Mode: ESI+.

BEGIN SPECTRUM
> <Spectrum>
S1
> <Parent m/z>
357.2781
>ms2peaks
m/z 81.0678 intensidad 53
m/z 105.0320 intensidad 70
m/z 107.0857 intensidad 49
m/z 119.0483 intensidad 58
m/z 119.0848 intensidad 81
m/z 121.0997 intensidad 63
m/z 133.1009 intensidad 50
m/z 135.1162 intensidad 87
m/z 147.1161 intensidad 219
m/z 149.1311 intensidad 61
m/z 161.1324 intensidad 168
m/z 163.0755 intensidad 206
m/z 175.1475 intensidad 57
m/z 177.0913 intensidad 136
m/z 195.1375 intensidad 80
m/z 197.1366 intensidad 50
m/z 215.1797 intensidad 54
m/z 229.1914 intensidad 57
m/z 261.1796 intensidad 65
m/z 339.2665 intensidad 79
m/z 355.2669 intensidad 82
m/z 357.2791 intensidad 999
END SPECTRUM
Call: Losses from the precursor: H2O to 339.2665. Small ions: 149.1311 C11H17+, 147.1161 C11H15+, 135.1162 C10H15+, 133.1009 C10H13+, 119.0848 C9H11+. Retention 376 s.

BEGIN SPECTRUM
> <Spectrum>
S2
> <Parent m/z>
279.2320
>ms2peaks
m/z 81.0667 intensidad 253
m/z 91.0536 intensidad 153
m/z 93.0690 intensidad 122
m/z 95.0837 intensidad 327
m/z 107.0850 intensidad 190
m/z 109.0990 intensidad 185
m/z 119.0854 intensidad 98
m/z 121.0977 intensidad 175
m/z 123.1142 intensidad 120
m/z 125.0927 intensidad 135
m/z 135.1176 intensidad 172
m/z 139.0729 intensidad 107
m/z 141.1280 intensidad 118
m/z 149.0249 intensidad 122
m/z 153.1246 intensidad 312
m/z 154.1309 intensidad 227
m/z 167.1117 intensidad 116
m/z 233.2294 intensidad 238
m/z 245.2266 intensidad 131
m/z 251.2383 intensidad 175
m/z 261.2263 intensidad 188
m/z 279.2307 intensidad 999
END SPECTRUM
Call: Composition C18H31O2+; not identified further. Retention 378 s.

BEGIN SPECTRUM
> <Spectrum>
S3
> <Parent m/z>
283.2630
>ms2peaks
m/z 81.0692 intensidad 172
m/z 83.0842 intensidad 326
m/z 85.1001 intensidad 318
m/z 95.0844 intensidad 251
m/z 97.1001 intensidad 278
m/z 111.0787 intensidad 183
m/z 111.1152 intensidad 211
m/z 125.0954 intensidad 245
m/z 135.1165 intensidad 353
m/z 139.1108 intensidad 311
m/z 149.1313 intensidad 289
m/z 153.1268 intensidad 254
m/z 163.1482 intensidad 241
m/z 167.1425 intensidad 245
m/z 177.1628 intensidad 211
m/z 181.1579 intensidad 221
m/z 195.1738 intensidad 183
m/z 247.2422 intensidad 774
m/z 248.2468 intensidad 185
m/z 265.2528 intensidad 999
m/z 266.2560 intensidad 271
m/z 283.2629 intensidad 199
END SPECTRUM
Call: Ion C18H35O2+, likely [M+H]+ of C18H34O2; structure open. Likely class: Fatty Acyls. Estimated probability 0.76. Retention 380 s.
Assigned peaks: 81.0692 C6H9+; 83.0842 C6H11+; 85.1001 C6H13+; 95.0844 C7H11+; 97.1001 C7H13+; 125.0954 C8H13O+; 135.1165 C10H15+; 139.1108 C9H15O+; 149.1313 C11H17+; 153.1268 C10H17O+; 167.1425 C11H19O+; 181.1579 C12H21O+; 195.1738 C13H23O+; 283.2629 C18H35O2+ precursor

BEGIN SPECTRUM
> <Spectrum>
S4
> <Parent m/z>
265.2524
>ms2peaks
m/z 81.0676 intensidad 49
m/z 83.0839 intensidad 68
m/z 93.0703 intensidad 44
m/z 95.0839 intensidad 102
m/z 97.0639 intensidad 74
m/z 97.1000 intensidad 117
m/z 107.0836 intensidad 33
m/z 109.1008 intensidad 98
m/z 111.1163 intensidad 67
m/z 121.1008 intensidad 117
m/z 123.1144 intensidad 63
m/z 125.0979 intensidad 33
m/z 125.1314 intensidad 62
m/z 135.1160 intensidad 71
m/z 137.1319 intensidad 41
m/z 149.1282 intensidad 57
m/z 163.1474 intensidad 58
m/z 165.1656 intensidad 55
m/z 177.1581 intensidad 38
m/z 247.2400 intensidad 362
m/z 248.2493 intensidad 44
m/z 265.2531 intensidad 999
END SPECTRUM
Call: Losses from the precursor: H2O to 247.2400. Small ions: 163.1474 C12H19+, 137.1319 C10H17+, 135.1160 C10H15+, 125.1314 C9H17+, 121.1008 C9H13+, 111.1163 C8H15+, 109.1008 C8H13+, 97.0639 C6H9O+. Retention 380 s.

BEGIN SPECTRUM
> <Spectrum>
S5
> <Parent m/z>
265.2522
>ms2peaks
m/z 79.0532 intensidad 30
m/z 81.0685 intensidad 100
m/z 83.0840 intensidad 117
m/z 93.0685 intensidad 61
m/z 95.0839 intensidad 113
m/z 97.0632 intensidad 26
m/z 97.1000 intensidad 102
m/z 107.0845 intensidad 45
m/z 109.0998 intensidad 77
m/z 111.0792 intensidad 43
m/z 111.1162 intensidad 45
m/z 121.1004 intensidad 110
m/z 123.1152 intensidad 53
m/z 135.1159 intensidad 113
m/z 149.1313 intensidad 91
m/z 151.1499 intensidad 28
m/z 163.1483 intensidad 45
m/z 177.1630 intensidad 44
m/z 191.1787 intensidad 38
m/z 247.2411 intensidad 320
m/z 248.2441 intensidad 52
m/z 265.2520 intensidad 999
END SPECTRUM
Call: Composition C18H33O+; not identified further. Likely class: Fatty Acyls. Estimated probability 1.00. Retention 381 s.
Assigned peaks: 79.0532 C6H7+; 81.0685 C6H9+; 93.0685 C7H9+; 97.1000 C7H13+; 107.0845 C8H11+; 109.0998 C8H13+; 111.0792 C7H11O+; 111.1162 C8H15+; 121.1004 C9H13+; 135.1159 C10H15+; 149.1313 C11H17+; 177.1630 C13H21+; 191.1787 C14H23+; 247.2411 C18H31+; 265.2520 C18H33O+ precursor

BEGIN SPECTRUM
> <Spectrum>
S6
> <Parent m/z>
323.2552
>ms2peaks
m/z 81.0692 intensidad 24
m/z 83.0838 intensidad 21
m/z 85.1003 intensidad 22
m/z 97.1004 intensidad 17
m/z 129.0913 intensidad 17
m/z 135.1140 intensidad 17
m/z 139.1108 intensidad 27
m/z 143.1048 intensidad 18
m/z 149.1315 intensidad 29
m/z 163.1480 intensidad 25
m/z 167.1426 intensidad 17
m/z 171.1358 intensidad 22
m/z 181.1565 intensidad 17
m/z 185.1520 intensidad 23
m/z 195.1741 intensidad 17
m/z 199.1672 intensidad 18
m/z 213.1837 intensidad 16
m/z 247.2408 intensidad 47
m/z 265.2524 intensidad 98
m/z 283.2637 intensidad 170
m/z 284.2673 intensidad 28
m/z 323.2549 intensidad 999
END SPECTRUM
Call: Tentative composition C18H36NaO3+. Retention 381 s.

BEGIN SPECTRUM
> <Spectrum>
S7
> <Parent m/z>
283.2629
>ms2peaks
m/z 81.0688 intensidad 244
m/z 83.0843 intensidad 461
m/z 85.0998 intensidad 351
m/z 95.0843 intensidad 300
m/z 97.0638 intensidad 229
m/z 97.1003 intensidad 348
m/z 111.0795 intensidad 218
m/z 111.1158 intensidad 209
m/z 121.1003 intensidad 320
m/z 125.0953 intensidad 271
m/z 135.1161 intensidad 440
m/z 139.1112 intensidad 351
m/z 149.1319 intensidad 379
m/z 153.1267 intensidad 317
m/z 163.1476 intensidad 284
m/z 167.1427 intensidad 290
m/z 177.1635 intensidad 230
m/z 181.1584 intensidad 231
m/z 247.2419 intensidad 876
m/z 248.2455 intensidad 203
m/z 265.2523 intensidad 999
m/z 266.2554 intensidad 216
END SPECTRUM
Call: Composition C18H35O2+; not identified further. Possibly formed in the source. Estimated probability 1.00. Retention 381 s.
Assigned peaks: 81.0688 C6H9+; 83.0843 C6H11+; 85.0998 C6H13+; 95.0843 C7H11+; 97.0638 C6H9O+; 97.1003 C7H13+; 111.0795 C7H11O+; 111.1158 C8H15+; 121.1003 C9H13+; 125.0953 C8H13O+; 135.1161 C10H15+; 139.1112 C9H15O+; 149.1319 C11H17+; 153.1267 C10H17O+; 167.1427 C11H19O+; 181.1584 C12H21O+

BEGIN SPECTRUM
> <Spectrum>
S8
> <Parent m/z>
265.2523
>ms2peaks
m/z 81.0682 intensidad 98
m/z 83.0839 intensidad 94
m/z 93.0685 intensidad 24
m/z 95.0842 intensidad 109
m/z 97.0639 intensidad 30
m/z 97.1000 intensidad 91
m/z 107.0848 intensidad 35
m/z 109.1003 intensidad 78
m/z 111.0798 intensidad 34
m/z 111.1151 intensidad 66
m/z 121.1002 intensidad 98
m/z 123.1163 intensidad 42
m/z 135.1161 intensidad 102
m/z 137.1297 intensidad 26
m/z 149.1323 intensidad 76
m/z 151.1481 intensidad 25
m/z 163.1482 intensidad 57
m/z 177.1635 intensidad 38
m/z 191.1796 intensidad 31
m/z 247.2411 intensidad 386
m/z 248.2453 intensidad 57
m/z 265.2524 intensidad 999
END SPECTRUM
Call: Composition C18H33O+; not identified further. A better scan would help confirm this. Estimated probability 0.98. Retention 382 s.
Assigned peaks: 93.0685 C7H9+; 95.0842 C7H11+; 97.0639 C6H9O+; 97.1000 C7H13+; 107.0848 C8H11+; 109.1003 C8H13+; 111.0798 C7H11O+; 121.1002 C9H13+; 123.1163 C9H15+; 135.1161 C10H15+; 149.1323 C11H17+; 151.1481 C11H19+; 163.1482 C12H19+; 177.1635 C13H21+; 247.2411 C18H31+; 265.2524 C18H33O+ precursor

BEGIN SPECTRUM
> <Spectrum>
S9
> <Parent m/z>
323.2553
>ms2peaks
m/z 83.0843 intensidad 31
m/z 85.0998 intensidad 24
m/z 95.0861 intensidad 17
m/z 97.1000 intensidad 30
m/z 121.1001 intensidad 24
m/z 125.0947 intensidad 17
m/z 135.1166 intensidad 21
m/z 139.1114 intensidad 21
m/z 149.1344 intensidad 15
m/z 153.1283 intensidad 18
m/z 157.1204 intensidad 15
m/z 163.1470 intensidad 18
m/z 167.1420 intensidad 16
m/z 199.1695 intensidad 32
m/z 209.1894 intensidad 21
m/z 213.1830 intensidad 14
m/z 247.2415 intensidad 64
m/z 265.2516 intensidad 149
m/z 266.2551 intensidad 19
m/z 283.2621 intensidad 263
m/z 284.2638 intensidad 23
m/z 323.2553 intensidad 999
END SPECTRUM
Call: Tentative composition C18H36NaO3+. Estimated probability 0.85. Retention 382 s.
Assigned peaks: 83.0843 C6H11+; 85.0998 C6H13+; 97.1000 C7H13+; 121.1001 C9H13+; 125.0947 C8H13O+; 135.1166 C10H15+; 139.1114 C9H15O+; 163.1470 C12H19+; 167.1420 C11H19O+; 209.1894 C14H25O+; 213.1830 C13H25O2+; 247.2415 C18H31+; 265.2516 C18H33O+; 283.2621 C18H35O2+; 323.2553 C18H36NaO3+ precursor

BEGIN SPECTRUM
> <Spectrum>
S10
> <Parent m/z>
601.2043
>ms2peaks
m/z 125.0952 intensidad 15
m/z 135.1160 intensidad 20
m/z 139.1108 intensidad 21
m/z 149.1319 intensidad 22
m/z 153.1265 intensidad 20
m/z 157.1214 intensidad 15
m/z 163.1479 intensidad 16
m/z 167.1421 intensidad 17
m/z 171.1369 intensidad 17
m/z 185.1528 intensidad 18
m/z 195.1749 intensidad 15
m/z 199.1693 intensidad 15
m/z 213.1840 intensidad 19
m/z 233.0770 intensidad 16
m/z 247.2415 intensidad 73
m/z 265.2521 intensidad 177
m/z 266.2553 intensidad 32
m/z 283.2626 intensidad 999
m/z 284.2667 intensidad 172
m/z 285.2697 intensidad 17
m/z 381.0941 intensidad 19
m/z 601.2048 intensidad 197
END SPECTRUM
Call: Tentative composition C32H34NaO10+. A better scan would help confirm this. Some main peaks are unassigned, so the spectrum may be mixed. Retention 383 s.

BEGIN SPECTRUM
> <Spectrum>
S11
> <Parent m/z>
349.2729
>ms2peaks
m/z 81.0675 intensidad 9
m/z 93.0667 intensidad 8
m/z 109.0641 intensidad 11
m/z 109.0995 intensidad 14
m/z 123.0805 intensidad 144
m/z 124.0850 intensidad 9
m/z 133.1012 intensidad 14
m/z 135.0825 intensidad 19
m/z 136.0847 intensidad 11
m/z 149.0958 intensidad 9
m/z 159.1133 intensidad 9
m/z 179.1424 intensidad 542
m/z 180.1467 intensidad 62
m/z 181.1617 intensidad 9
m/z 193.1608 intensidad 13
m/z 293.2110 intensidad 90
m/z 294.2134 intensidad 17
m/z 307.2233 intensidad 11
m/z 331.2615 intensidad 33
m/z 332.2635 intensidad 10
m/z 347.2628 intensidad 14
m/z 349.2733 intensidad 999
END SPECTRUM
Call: Tentatively 12,15-Epoxy-13,14-dimethyleicosa-10,12,14-trienoic acid, CCCCCc1oc(C=CCCCCCCCCC(=O)O)c(C)c1C or a related isomer (C22H36O3, [M+H]+). Estimated probability 0.51. Retention 383 s.
Assigned peaks: 123.0805 C8H11O+; 179.1424 C12H19O+; 331.2615 C22H35O2+; 349.2733 C22H37O3+ precursor
Ranked candidates for C22H36O3 [M+H]+: 12,15-Epoxy-13,14-dimethyleicosa-10,12,14-trienoic acid, CCCCCc1oc(C=CCCCCCCCCC(=O)O)c(C)c1C, p=41%; 10-(4-octylfuran-3-yl)dec-8-enoic acid, CCCCCCCCc1cocc1CC=CCCCCCCC(=O)O, p=4%; other, p=55%

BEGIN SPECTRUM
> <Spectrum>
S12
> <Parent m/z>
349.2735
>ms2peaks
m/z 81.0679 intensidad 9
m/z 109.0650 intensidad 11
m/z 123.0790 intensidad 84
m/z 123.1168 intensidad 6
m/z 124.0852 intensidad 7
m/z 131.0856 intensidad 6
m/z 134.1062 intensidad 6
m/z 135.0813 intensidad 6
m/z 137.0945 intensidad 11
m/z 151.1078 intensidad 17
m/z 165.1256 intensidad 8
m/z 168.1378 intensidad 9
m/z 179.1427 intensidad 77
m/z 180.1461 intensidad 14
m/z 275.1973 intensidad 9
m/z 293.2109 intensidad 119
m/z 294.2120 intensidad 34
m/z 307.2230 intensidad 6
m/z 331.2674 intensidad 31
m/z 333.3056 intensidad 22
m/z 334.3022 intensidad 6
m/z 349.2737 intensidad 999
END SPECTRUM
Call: Composition C22H37O3+; not identified further. A better scan would help confirm this. Retention 384 s.

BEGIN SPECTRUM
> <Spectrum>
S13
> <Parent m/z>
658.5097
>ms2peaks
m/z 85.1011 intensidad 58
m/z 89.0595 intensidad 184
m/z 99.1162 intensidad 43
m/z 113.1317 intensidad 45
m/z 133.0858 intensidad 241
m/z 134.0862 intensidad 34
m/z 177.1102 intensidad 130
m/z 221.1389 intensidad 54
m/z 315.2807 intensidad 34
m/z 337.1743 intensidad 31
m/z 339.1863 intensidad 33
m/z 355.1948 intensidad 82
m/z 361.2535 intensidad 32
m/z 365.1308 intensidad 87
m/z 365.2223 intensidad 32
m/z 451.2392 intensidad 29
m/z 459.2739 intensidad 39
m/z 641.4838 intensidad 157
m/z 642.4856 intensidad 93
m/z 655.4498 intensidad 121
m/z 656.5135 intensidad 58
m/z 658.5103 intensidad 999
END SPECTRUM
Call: Tentative composition C33H72NO11+. Retention 385 s.

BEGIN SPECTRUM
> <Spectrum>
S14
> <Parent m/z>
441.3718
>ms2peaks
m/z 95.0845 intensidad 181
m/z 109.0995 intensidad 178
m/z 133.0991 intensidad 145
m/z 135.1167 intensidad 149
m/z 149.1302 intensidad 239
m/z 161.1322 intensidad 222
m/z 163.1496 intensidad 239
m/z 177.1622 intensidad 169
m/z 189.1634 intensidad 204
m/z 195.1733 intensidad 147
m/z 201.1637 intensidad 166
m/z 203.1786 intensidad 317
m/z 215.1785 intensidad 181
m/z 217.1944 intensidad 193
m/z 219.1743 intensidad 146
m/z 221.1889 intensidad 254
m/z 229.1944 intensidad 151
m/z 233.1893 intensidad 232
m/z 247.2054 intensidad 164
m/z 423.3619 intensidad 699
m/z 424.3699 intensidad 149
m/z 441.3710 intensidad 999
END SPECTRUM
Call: Composition C30H49O2+; not identified further. Likely class: Prenol lipids. Estimated probability 1.00. Retention 386 s.
Assigned peaks: 95.0845 C7H11+; 135.1167 C10H15+; 161.1322 C12H17+; 177.1622 C13H21+; 189.1634 C14H21+; 195.1733 C13H23O+; 201.1637 C15H21+; 203.1786 C15H23+; 215.1785 C16H23+; 217.1944 C16H25+; 221.1889 C15H25O+; 229.1944 C17H25+; 233.1893 C16H25O+; 441.3710 C30H49O2+ precursor

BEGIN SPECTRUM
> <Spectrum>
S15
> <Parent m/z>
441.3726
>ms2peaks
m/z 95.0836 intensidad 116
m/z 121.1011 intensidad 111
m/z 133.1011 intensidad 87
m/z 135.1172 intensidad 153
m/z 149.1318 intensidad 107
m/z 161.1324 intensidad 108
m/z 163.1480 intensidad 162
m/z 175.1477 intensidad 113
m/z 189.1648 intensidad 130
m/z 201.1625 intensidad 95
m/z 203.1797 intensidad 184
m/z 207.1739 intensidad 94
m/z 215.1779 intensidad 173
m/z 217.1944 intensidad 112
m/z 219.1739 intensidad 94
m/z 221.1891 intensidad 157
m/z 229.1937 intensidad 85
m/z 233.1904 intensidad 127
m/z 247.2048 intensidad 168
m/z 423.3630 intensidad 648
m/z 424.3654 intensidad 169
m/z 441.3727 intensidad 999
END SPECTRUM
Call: Composition C30H49O2+; not identified further. Likely class: Prenol lipids. Estimated probability 1.00. Retention 387 s.
Assigned peaks: 121.1011 C9H13+; 133.1011 C10H13+; 149.1318 C11H17+; 161.1324 C12H17+; 163.1480 C12H19+; 175.1477 C13H19+; 201.1625 C15H21+; 207.1739 C14H23O+; 215.1779 C16H23+; 217.1944 C16H25+; 219.1739 C15H23O+; 221.1891 C15H25O+; 229.1937 C17H25+; 247.2048 C17H27O+; 441.3727 C30H49O2+ precursor

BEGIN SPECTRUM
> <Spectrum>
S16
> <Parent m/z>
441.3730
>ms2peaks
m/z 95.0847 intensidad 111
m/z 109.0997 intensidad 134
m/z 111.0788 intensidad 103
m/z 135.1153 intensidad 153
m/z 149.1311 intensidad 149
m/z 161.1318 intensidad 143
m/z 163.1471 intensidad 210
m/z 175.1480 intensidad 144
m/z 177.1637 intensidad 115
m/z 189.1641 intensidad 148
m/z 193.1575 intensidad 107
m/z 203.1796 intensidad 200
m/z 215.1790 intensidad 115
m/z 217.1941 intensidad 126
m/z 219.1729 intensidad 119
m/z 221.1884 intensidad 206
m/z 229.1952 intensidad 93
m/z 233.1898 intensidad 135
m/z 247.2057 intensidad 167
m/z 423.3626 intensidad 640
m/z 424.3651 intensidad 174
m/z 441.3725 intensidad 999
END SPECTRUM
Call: Composition C30H49O2+; not identified further. Likely class: Prenol lipids. Estimated probability 1.00. Retention 388 s.
Assigned peaks: 95.0847 C7H11+; 109.0997 C8H13+; 135.1153 C10H15+; 149.1311 C11H17+; 161.1318 C12H17+; 163.1471 C12H19+; 175.1480 C13H19+; 177.1637 C13H21+; 193.1575 C13H21O+; 215.1790 C16H23+; 217.1941 C16H25+; 219.1729 C15H23O+; 221.1884 C15H25O+; 441.3725 C30H49O2+ precursor

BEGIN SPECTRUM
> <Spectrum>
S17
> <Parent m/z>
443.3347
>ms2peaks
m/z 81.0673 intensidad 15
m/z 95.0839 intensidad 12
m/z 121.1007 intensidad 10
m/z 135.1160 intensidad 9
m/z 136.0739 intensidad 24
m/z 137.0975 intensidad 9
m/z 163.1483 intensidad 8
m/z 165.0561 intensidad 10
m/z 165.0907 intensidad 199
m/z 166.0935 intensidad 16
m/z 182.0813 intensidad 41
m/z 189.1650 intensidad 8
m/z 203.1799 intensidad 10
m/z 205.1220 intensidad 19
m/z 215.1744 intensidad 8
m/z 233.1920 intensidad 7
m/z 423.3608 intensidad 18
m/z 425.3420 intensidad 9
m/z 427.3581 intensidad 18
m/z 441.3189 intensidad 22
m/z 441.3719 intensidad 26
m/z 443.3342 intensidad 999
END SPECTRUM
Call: Small ions: 165.0907 C10H13O2+, 121.1007 C9H13+. Retention 389 s.

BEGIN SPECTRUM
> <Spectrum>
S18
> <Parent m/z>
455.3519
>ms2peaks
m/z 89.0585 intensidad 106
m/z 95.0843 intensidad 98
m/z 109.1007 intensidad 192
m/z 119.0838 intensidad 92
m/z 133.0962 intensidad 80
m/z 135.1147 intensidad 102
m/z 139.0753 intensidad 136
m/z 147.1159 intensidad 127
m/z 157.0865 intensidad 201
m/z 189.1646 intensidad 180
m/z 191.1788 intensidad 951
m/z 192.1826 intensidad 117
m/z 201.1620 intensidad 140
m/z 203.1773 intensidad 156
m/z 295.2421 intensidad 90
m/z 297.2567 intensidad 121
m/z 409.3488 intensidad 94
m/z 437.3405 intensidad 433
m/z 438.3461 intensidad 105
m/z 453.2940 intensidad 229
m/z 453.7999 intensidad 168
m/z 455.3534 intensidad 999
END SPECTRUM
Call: Losses from the precursor: H2O to 437.3405. Tentative formulas, best first: C30H47O3+ (score 0.94, explains 42%). If C30H47O3+: fragments: 437.3405 C30H45O2+, 297.2567 C22H33+, 201.1620 C15H21+, 191.1788 C14H23+, 147.1159 C11H15+, 139.0753 C8H11O2+, 109.1007 C8H13+, 95.0843 C7H11+. Retention 389 s.

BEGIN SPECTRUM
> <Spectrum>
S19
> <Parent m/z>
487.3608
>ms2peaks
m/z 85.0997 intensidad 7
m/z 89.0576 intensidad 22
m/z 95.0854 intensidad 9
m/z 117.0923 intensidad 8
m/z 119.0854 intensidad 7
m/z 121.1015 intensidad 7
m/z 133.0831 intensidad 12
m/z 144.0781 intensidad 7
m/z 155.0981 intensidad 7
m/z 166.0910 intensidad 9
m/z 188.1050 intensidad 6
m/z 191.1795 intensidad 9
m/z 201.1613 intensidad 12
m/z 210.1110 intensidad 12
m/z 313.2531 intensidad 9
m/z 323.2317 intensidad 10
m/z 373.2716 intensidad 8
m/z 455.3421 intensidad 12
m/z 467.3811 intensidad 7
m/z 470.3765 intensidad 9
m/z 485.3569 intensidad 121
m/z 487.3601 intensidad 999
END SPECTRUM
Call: Tentative composition C25H52NaO7+. This ion alone may not settle the call. Retention 390 s.

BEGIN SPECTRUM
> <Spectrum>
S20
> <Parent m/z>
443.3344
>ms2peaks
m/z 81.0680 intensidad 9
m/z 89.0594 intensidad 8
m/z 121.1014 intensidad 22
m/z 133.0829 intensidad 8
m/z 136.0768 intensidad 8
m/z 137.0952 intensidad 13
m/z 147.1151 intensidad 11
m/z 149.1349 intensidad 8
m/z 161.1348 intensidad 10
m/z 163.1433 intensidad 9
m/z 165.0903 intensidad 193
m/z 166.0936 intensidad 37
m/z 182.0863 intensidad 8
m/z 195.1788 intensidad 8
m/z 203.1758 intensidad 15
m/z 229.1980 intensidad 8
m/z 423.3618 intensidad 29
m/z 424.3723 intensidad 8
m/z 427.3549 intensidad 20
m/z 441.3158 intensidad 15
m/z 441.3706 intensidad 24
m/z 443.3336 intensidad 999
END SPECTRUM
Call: Ion C23H48NaO6+, likely [M+Na]+ of C23H48O6; structure open. Likely class: Organooxygen compounds. This ion alone may not settle the call. Estimated probability 0.88. Retention 391 s.
Assigned peaks: 121.1014 C9H13+; 137.0952 C9H13O+; 147.1151 C11H15+; 165.0903 C10H13O2+; 443.3336 C23H48NaO6+ precursor

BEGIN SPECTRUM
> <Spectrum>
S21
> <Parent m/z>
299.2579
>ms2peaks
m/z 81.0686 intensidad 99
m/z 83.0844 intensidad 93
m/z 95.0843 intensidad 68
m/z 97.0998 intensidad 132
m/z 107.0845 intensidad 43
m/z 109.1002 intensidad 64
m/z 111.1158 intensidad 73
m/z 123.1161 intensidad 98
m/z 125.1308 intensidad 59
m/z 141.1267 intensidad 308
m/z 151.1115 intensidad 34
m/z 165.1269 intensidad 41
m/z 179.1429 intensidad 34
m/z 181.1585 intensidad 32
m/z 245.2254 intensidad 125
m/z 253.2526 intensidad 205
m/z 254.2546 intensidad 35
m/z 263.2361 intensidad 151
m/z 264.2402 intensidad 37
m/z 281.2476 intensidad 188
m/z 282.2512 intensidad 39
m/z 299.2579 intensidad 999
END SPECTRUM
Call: Ion C18H35O3+, likely [M+H]+ of C18H34O3; structure open. Likely class: Fatty Acyls. Estimated probability 0.89. Retention 391 s.
Assigned peaks: 81.0686 C6H9+; 83.0844 C6H11+; 95.0843 C7H11+; 97.0998 C7H13+; 107.0845 C8H11+; 109.1002 C8H13+; 111.1158 C8H15+; 123.1161 C9H15+; 125.1308 C9H17+; 141.1267 C9H17O+; 151.1115 C10H15O+; 181.1585 C12H21O+; 245.2254 C18H29+; 263.2361 C18H31O+; 299.2579 C18H35O3+ precursor
Ranked candidates for C18H34O3 [M+H]+: 10-Oxooctadecanoic acid, CCCCCCCCC(=O)CCCCCCCCC(=O)O, p=26%; FA 18:1+1O, CCCCCCCCC1OC1CCCCCCCC(=O)O, p=5%; other, p=69%

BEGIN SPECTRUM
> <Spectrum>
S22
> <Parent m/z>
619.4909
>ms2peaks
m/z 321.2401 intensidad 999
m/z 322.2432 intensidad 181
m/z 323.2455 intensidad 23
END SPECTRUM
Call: Tentative composition C36H68NaO6+. Estimated probability 0.82. Retention 392 s.
Assigned peaks: 321.2401 C20H33O3+

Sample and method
Sample origin: Homo sapiens
Instrument: maXis
Study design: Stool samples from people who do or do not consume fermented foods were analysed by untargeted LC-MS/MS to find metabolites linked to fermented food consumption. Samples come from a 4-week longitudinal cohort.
This injection: material: feces
Dataset: Danone fermentation study
Keywords: fecal, fermentation, fermented foods
Accession: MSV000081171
